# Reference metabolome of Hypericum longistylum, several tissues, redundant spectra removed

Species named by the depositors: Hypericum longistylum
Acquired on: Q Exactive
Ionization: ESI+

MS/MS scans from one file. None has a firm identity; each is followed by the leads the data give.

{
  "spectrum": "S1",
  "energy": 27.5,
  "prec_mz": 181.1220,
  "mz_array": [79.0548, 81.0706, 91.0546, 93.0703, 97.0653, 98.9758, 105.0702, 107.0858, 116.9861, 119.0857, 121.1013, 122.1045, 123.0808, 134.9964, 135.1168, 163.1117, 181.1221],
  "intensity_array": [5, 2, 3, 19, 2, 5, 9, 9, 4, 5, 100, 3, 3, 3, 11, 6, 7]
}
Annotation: Likely formula C11H16O2 ([M+H]+, ion C11H17O2+). Confidence 0.88.

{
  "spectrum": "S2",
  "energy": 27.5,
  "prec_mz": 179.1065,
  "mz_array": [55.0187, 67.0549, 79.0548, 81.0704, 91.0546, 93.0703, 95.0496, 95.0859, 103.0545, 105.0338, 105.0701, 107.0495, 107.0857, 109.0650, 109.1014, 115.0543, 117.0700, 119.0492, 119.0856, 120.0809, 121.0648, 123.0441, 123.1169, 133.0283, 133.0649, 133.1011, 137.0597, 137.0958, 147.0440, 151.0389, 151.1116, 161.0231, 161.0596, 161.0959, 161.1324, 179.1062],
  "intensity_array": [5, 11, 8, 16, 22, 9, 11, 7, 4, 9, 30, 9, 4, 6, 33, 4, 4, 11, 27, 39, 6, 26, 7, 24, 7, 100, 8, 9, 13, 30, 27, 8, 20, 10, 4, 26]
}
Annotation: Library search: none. Formula: undetermined. Mass differences fit CO to 151.1116, CH2O2 to 133.1011, C4H8 to 123.0441, C2H4O2 to 119.0856. By mass alone: 133.1011 C10H13+, 123.0441 C7H7O2+, 120.0809 C8H10N+, 119.0856 C9H11+, 109.1014 C8H13+, 105.0701 C8H9+, 91.0546 C7H7+, 81.0704 C6H9+. Often a marker: 120.0809 (phenylalanine immonium), 91.0546 (benzyl or tropylium); isomers are possible.

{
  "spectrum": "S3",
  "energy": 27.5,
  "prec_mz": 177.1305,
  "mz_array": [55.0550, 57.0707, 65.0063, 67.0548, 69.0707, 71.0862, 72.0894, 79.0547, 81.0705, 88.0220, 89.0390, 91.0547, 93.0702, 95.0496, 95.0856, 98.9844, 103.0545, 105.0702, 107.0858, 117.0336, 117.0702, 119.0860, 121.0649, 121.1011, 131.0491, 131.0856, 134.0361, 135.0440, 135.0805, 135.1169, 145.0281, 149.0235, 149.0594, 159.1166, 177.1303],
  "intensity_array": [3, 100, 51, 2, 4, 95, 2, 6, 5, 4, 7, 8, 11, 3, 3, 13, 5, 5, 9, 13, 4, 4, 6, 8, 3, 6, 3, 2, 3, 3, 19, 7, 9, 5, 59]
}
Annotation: Likely formula C9H20OS ([M+H]+, ion C9H21OS+). Confidence 0.85.

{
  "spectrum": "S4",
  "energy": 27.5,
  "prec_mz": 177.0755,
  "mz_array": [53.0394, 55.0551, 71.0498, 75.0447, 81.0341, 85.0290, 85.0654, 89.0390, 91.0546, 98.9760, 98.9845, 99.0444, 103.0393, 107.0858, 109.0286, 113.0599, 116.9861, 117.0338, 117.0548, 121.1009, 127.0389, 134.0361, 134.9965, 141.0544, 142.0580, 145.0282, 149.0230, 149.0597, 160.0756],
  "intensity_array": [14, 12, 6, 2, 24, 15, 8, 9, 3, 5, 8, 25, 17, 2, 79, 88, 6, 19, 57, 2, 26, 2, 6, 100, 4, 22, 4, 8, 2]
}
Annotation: Tentatively 3-Hydroxy-5-methoxy-3-methyl-5-oxopentanoic acid, COC(=O)CC(C)(O)CC(=O)O (C7H12O5, [M+H]+). Confidence 0.65.
Candidates for C7H12O5 [M+H]+, with the chance of each: 3-Hydroxy-5-methoxy-3-methyl-5-oxopentanoic acid, COC(=O)CC(C)(O)CC(=O)O 65%; other 35%

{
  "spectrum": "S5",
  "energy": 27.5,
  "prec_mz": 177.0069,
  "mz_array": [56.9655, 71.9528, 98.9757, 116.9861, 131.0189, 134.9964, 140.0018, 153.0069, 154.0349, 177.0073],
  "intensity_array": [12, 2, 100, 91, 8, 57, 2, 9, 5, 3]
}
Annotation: Likely calcium adduct ion: CaC4H9O5+. Confidence 0.76.

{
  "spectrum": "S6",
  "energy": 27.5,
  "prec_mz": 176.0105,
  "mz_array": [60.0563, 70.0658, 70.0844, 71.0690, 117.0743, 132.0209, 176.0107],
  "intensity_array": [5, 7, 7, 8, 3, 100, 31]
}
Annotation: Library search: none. Formula candidates: C5H7NO4P+ 0.16. Mass differences fit CO2 to 132.0209.

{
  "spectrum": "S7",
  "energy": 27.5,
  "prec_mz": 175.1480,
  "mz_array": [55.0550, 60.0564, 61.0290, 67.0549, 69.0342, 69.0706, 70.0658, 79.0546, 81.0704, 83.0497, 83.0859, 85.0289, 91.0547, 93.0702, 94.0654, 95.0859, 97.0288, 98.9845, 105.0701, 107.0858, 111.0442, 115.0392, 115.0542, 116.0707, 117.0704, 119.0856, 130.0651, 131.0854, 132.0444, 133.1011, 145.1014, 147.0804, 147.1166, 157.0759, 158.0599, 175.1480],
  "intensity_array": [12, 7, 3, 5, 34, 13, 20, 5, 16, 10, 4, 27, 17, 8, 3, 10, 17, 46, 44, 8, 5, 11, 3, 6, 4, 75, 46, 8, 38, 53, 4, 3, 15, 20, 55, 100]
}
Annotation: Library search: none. Formula: undetermined. Mass differences fit C2H4 to 147.1166, C3H6 to 133.1011, C4H8 to 119.0856, C5H8 to 107.0858. By mass alone: 147.1166 C11H15+, 133.1011 C10H13+, 119.0856 C9H11+, 105.0701 C8H9+, 95.0859 C7H11+, 91.0547 C7H7+, 81.0704 C6H9+, 69.0706 C5H9+. Often a marker: 91.0547 (benzyl or tropylium); isomers are possible.

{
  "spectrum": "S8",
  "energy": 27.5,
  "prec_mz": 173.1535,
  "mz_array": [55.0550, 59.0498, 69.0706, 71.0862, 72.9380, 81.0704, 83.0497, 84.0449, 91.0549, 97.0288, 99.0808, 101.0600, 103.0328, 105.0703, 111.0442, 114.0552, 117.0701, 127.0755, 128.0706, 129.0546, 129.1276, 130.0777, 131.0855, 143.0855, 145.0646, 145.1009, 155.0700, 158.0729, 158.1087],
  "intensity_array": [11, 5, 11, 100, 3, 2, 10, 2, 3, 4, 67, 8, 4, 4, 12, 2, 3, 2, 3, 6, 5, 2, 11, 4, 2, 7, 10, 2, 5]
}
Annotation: Likely formula C10H20O2 ([M+H]+, ion C10H21O2+). Confidence 0.87.

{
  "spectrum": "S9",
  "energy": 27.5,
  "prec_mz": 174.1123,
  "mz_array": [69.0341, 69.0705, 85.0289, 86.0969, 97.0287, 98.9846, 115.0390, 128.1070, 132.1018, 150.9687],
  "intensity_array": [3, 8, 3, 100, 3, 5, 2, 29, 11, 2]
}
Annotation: Tentatively N-acetyl-l-leucine, CC(=O)NC(CC(C)C)C(=O)O or a related isomer (C8H15NO3, [M+H]+). Class: Carboxylic acids and derivatives. Confidence 0.62.
Candidates for C8H15NO3 [M+H]+, with the chance of each: N-acetyl-l-leucine, CC(=O)NC(CC(C)C)C(=O)O 62%; N-Acetyl-allo-isoleucine, CCC(C)C(NC(C)=O)C(=O)O 6%; N-acetyl-d-norleucine, CCCCC(NC(C)=O)C(=O)O 6%; other 26%

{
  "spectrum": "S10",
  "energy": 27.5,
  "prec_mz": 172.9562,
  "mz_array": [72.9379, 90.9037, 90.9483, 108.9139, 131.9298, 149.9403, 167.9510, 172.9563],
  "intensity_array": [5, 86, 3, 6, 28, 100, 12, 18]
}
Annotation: Reads as inorganic or metal-containing ion. Confidence 0.80.

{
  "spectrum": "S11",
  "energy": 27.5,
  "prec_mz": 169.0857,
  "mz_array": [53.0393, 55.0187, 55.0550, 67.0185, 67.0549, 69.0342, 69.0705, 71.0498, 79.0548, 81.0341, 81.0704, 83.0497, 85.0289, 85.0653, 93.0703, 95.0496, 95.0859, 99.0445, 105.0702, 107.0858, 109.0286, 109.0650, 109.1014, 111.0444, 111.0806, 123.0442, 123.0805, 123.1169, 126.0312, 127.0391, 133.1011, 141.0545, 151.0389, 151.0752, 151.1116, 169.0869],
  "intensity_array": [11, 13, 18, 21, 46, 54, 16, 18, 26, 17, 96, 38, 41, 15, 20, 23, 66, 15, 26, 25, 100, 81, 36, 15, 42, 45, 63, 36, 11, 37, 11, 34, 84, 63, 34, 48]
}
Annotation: Likely formula C9H12O3 ([M+H]+, ion C9H13O3+). Confidence 0.84.

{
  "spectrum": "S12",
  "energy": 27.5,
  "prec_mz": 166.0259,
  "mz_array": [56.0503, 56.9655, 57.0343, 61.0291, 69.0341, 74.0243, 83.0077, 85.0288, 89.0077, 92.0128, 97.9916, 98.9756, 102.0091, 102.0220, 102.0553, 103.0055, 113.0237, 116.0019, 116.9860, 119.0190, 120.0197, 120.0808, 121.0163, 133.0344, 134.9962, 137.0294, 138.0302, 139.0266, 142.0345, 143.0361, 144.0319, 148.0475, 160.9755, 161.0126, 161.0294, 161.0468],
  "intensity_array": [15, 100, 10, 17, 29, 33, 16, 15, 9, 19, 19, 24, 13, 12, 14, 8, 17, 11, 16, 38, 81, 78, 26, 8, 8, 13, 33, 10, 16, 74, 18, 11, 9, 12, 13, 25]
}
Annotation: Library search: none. Formula: undetermined. Mass differences fit CO to 138.0302, CH2O2 to 120.0197, CH2O2 + H2O to 102.0091. By mass alone: 138.0302 C5H4N3O2+, 113.0237 C5H5O3+, 102.0553 C4H8NO2+, 85.0288 C4H5O2+, 74.0243 C2H4NO2+, 69.0341 C4H5O+, 61.0291 C2H5O2+.

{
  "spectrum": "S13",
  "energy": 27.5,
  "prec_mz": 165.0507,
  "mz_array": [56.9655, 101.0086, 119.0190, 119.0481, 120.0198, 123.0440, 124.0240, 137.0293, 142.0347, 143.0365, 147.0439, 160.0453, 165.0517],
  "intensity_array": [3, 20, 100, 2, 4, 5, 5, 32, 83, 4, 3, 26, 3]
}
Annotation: Likely magnesium adduct ion: MgC6H9N2O2+. Confidence 0.76.

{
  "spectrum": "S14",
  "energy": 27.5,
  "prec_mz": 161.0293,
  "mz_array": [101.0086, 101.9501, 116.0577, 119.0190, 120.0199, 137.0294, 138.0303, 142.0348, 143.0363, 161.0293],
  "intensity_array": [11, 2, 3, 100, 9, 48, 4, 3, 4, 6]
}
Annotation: Likely magnesium adduct ion: MgC4H9O5+. Confidence 0.83.

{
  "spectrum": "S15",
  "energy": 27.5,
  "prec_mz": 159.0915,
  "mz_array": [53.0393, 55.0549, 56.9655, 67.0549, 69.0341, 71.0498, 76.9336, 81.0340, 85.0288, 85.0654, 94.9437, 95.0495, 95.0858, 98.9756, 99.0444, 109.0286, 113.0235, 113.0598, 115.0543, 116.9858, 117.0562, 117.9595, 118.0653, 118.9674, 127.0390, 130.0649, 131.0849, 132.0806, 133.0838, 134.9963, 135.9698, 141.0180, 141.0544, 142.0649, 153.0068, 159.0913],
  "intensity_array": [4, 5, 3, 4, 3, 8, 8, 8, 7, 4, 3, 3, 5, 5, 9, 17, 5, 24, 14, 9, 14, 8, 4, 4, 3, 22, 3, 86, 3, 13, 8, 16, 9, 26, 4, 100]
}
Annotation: Tentatively 1,5-Naphthalenediamine, Nc1cccc2c(N)cccc12 (C10H10N2, [M+H]+). Confidence 0.58.
Candidates for C10H10N2 [M+H]+, with the chance of each: 1,5-Naphthalenediamine, Nc1cccc2c(N)cccc12 58%; other 42%

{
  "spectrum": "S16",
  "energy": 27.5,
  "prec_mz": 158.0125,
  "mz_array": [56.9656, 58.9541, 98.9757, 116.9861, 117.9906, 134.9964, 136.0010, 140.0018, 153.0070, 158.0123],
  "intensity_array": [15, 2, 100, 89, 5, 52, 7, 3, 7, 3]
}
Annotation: Likely calcium adduct ion: CaC4H8NO3+. Confidence 0.91.
